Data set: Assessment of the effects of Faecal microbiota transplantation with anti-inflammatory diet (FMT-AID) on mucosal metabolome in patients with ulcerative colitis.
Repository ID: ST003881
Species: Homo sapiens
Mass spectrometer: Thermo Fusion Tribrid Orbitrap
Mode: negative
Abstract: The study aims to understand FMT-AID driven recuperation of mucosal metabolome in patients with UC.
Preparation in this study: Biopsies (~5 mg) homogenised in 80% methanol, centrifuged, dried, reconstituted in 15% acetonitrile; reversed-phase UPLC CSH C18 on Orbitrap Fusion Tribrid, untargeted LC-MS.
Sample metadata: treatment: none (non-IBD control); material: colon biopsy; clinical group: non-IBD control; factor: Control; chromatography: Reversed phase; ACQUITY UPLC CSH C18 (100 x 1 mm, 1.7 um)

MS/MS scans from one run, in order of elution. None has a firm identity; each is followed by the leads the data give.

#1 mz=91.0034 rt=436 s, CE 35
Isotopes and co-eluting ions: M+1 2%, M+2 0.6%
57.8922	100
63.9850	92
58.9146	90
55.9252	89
Likely inorganic or metal-containing ion.

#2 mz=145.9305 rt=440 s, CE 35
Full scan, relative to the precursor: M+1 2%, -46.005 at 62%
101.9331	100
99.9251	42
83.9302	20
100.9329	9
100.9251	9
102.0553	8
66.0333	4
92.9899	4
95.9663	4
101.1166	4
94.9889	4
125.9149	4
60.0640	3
Likely inorganic or metal-containing ion.

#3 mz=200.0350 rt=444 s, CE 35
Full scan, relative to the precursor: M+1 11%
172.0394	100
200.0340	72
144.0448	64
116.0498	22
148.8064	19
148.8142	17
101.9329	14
Precursor loses CO to 172.0394. No confident formula. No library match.

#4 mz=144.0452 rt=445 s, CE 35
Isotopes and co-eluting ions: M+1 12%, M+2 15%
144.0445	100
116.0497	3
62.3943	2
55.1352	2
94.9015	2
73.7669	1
The ion is C9H6NO-. This scan alone may not settle the call.

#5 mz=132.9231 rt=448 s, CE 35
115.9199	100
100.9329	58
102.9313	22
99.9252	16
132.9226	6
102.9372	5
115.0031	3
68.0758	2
Likely inorganic or metal-containing ion.

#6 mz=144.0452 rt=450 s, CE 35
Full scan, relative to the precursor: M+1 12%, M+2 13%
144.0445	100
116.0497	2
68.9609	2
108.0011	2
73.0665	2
The ion is C9H6NO-. This scan alone may not settle the call.

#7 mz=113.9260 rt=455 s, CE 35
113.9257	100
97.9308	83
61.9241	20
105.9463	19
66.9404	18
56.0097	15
Likely inorganic or metal-containing ion.

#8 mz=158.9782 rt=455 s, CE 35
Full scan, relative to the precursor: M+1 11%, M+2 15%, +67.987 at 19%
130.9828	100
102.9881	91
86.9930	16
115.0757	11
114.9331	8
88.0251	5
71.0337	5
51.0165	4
Probably not a sample metabolite as such: magnesium adduct ion, MgC3H3O6-.

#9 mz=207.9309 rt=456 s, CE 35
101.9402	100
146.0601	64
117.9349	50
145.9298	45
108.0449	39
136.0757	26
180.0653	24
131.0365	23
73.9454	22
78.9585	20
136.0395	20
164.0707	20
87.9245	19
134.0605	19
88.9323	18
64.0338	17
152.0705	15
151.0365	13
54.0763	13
Likely inorganic or metal-containing ion. This scan alone may not settle the call. The spectrum may be mixed.

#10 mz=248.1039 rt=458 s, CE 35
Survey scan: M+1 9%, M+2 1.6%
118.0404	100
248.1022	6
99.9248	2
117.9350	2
Ion formula probably C12H14N3O3-. This scan alone may not settle the call.
Peaks: 118.0404 C6H4N3- (C6H10O3 lost) | 248.1022 precursor

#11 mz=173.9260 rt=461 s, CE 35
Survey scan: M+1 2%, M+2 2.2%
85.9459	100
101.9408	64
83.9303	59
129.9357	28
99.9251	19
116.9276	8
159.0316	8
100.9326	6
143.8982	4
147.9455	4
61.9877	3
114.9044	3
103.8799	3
Likely inorganic or metal-containing ion.

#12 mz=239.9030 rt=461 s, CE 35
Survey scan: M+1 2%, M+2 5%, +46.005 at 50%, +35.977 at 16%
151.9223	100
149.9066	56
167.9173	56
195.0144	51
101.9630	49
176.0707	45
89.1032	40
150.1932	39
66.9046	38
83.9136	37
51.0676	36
Ion formula probably C6HCl3NO3-. This scan alone may not settle the call. Some main peaks are unassigned, so the spectrum may be mixed.

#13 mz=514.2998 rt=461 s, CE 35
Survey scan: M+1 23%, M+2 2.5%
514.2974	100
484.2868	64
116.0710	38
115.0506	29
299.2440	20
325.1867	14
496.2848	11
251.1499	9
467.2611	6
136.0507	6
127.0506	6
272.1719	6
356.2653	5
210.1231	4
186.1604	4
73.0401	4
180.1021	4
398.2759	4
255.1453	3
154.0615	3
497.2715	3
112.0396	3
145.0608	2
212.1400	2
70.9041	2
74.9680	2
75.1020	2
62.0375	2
Precursor loses H2O to 496.2848, CH2O to 484.2868. No confident formula. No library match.

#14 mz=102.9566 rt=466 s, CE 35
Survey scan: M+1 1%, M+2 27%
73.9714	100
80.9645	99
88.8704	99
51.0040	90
Likely inorganic or metal-containing ion.

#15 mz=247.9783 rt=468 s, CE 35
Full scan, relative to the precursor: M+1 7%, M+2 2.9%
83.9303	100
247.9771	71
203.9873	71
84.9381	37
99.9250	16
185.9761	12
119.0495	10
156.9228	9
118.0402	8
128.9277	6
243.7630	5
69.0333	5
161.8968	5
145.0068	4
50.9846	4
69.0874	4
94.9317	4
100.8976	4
Likely inorganic or metal-containing ion.

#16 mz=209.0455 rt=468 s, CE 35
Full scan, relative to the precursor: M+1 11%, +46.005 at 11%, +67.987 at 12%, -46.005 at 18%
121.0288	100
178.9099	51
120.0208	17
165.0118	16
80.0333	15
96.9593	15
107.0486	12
Ion formula probably C10H9O5-. This scan alone may not settle the call.
Peaks: 107.0486 C7H7O- (C3H2O4 lost) | 120.0208 C7H4O2-• | 121.0288 C7H5O2- (C3H4O3 lost)
